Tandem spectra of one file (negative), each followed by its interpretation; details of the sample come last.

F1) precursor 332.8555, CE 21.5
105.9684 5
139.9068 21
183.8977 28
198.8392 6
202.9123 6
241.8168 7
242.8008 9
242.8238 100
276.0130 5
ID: Reads as inorganic or metal-containing ion. Confidence 0.80. Observed at 912 s.

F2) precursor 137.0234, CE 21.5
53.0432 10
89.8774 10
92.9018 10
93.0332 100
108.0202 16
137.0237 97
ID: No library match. No formula scored well. Losses from the precursor: CO2 to 93.0332. The spectrum may be mixed. Observed at 913 s.

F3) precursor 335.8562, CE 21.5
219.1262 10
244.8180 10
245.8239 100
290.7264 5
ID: Reads as inorganic or metal-containing ion. Confidence 0.65. Observed at 913 s.

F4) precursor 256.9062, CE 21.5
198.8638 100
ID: Reads as inorganic or metal-containing ion. Confidence 0.65. Observed at 928 s.

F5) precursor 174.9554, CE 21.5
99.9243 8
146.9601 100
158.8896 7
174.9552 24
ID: Reads as inorganic or metal-containing ion. A better scan would help confirm this. Confidence 0.78. Observed at 966 s.

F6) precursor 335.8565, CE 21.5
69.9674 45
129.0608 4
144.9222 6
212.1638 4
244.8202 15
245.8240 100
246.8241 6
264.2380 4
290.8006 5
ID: Reads as inorganic or metal-containing ion. A better scan would help confirm this. Confidence 0.78. Observed at 995 s.

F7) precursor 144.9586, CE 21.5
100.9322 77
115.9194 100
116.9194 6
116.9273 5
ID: Reads as inorganic or metal-containing ion. Confidence 0.80. The spectrum may be mixed. Observed at 998 s.

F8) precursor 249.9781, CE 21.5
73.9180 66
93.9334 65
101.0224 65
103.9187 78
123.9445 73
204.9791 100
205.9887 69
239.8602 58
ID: Reads as inorganic or metal-containing ion. Confidence 0.65. The spectrum may be mixed. Observed at 1013 s.

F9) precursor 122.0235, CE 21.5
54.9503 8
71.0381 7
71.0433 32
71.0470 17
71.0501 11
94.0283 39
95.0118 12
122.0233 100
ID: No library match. No formula scored well. Losses from the precursor: HCN to 95.0118, CO to 94.0283. Observed at 1019 s.

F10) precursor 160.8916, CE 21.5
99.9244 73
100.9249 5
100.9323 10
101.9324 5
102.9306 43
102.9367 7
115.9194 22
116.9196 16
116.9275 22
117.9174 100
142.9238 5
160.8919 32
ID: Reads as inorganic or metal-containing ion. Confidence 0.80. The spectrum may be mixed. Observed at 1028 s.

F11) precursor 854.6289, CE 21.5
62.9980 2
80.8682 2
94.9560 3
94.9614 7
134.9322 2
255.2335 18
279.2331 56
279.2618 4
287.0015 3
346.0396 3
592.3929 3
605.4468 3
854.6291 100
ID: C48H89NO9P-; most likely C48H90NO9P as [M-H]-. No structure assigned. Class: Glycerophospholipids. Confidence 0.82. Observed at 1052 s.
Peak formulas, by exact mass: m/z 854.6291 C48H89NO9P- (precursor); m/z 279.2331 C18H31O2-; m/z 255.2335 C16H31O2-
Structure candidates for C48H90NO9P [M-H]-, most likely first: CCCCCC=CCC=CCCCCCCCC(=O)OC(COC(=O)CCCCCCCCCCCCCC)COP(=O)(O)OCCNC(=O)CCCCCCCCC 18%; CCCCCC=CCC=CCCCCCCCC(=O)OCC(COP(=O)(O)OCCNC(=O)CCCCCCCCC)OC(=O)CCCCCCCCCCCCCC 12%; CCCCCC=CCC=CCCCCCCCC(=O)OCC(COP(=O)(O)OCCNC(=O)CCCCCCC)OC(=O)CCCCCCCCCCCCCCCC 6%; CCCCCC=CCC=CCCCCCCCC(=O)OCC(COP(=O)(O)OCCNC(=O)CCCCCCCCCCC)OC(=O)CCCCCCCCCCCC 5%; CCCCCCC=CC=CCCCCCCCC(=O)OC(COC(=O)CCCCCCCCCCCC)COP(=O)(O)OCCNC(=O)CCCCCCCCCCC 4%; other 55%

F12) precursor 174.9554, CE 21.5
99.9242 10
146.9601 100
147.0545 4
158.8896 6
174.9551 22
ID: Reads as inorganic or metal-containing ion. A better scan would help confirm this. Confidence 0.78. Observed at 1055 s.

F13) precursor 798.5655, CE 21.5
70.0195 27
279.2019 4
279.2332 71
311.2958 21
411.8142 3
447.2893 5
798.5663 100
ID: Best ion formula, uncertain: C44H81NO9P-. Class: Glycerophospholipids. Confidence 0.76. Observed at 1060 s.
Peak formulas, by exact mass: m/z 798.5663 C44H81NO9P- (precursor); m/z 447.2893 C23H44O6P-; m/z 311.2958 C20H39O2-; m/z 279.2332 C18H31O2-

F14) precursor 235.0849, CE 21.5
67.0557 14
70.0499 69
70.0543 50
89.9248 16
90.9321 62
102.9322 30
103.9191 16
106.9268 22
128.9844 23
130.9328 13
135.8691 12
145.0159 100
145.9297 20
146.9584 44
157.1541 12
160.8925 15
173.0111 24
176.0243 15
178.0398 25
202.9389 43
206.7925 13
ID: Reads as inorganic or metal-containing ion. A better scan would help confirm this. Confidence 0.78. Observed at 1073 s.

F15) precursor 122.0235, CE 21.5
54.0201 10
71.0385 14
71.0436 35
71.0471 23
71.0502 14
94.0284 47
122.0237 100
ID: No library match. No formula scored well. Losses from the precursor: CO to 94.0284. Observed at 1076 s.

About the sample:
Organism or sample type: Solanum lycopersicum
MS platform: Thermo Q Exactive Plus Orbitrap
Study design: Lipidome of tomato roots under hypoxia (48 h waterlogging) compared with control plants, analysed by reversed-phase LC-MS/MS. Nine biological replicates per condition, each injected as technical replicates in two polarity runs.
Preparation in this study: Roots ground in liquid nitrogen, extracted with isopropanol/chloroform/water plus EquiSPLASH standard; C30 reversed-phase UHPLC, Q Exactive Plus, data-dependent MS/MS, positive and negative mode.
This injection: treatment: control (no waterlogging); extract: isopropanol/chloroform/methanol lipid extraction; material: roots; strain: Moneymaker; method: C30 reversed phase, negative mode
Project: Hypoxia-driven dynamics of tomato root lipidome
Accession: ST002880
